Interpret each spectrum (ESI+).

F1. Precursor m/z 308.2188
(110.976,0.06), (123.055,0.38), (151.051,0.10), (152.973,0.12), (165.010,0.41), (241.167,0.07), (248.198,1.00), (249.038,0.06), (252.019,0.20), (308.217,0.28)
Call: Precursor loses C2H4O2 to 248.198. Retention time: 547 s.

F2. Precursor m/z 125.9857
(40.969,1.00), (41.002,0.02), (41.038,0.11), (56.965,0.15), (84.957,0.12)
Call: Reads as inorganic or metal-containing ion. Retention time: 542 s.

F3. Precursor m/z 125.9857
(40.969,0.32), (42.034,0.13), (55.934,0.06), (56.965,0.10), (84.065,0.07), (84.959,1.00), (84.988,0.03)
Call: Reads as inorganic or metal-containing ion. Retention time: 532 s.

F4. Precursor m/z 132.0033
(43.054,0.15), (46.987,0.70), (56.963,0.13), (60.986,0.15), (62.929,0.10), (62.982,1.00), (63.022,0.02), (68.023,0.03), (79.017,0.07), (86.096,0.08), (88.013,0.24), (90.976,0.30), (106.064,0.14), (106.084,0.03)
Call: Probably not a sample metabolite as such: salt cluster ion, C3H4NO2Na2+. Retention time: 539 s.

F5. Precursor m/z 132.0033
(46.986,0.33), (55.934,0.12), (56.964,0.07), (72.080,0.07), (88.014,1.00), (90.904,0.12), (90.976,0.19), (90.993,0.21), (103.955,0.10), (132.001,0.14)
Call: Probably not a sample metabolite as such: salt cluster ion, C3H4NO2Na2+. A better scan would help confirm this. Retention time: 544 s.

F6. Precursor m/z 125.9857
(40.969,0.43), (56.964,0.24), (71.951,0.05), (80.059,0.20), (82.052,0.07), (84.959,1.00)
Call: Reads as inorganic or metal-containing ion. Retention time: 541 s.

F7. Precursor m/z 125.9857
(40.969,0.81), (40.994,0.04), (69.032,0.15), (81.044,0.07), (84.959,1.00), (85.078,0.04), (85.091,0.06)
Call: Reads as inorganic or metal-containing ion. Retention time: 528 s.

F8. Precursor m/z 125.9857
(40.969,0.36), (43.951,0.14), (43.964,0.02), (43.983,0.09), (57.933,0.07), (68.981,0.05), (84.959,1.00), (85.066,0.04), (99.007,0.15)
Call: Reads as inorganic or metal-containing ion. A better scan would help confirm this. Retention time: 543 s.

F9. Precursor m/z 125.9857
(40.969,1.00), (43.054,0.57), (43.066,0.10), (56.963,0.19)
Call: Reads as inorganic or metal-containing ion. A better scan would help confirm this. Retention time: 562 s.

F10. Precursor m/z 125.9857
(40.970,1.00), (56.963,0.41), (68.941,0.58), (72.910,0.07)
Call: Reads as inorganic or metal-containing ion. Retention time: 543 s.

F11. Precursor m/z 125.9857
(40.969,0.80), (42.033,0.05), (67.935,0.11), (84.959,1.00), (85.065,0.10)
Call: Reads as inorganic or metal-containing ion. Retention time: 564 s.

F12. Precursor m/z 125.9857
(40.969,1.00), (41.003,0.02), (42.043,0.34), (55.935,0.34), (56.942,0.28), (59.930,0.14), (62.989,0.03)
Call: Reads as inorganic or metal-containing ion. Retention time: 532 s.

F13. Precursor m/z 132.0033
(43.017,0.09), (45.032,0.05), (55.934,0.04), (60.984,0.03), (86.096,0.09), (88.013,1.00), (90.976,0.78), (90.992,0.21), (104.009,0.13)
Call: Probably not a sample metabolite as such: salt cluster ion, C3H4NO2Na2+. A better scan would help confirm this. Retention time: 539 s.

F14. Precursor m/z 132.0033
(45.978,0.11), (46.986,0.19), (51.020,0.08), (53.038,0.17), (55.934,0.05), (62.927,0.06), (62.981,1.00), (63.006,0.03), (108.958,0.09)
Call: Reads as inorganic or metal-containing ion. Retention time: 544 s.

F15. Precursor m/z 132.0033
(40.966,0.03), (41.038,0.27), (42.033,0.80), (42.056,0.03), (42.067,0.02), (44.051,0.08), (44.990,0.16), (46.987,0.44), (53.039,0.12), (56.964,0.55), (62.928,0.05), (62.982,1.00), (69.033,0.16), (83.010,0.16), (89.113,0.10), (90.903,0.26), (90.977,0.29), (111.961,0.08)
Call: Reads as inorganic or metal-containing ion. A better scan would help confirm this. Retention time: 551 s.

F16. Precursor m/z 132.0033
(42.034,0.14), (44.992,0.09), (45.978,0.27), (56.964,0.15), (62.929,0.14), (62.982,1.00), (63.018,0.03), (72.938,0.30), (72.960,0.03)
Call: Reads as inorganic or metal-containing ion. Retention time: 551 s.

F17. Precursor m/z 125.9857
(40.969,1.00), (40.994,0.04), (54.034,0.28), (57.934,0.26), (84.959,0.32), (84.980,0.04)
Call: Reads as inorganic or metal-containing ion. A better scan would help confirm this. Retention time: 535 s.

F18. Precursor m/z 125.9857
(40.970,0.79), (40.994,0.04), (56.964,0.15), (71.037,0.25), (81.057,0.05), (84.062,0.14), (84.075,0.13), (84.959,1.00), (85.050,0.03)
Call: Reads as inorganic or metal-containing ion. Retention time: 547 s.

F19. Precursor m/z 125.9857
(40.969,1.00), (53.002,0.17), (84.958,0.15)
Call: Reads as inorganic or metal-containing ion. Retention time: 559 s.

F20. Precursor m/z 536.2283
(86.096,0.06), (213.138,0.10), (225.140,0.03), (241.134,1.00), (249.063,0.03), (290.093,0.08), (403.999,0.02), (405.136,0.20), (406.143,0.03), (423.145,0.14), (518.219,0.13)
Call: [M+H]+ of C31H29N5O4; a weak lead is Asperlicin, CC(C)CC1NC2N(C1=O)c1ccccc1C2(O)CC1NC(=O)c2ccccc2-n2c1nc1ccccc1c2=O or something close to it. Class: Pyrimidodiazepines. Retention time: 540 s.
Peaks: 86.096 C5H12N+ | 213.138 C14H17N2+ | 241.134 C15H17N2O+ | 290.093 C17H12N3O2+ | 423.145 C25H19N4O3+ | 518.219 C31H28N5O3+ (H2O lost)
Chance of each structure for C31H29N5O4 [M+H]+: 0.69 Asperlicin, CC(C)CC1NC2N(C1=O)c1ccccc1C2(O)CC1NC(=O)c2ccccc2-n2c1nc1ccccc1c2=O | 0.04 CC(C)CC1NC2(O)C(CC3NC(=O)c4ccccc4-n4c3nc3ccccc3c4=O)c3ccccc3N2C1=O | 0.27 none of these

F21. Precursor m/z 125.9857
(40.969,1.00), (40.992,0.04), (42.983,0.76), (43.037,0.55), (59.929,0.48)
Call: Reads as inorganic or metal-containing ion. Retention time: 548 s.

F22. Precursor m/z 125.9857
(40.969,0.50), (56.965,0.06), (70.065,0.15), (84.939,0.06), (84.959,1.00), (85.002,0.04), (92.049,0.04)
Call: Reads as inorganic or metal-containing ion. Retention time: 550 s.

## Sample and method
Species: Aspergillus section Flavi
MS platform: Agilent Quadrupole Time-of-Flight LC/MS
Preparation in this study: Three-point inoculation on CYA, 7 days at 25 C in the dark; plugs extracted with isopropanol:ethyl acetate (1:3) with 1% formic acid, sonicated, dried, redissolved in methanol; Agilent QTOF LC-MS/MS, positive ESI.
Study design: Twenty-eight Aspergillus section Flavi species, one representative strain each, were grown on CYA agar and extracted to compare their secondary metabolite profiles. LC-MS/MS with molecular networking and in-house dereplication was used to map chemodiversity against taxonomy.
Run details: extract: isopropanol:ethyl acetate (1:3) with 1% formic acid; medium: Czapek yeast agar (CYA); material: agar culture plugs; time: 7 days
Dataset: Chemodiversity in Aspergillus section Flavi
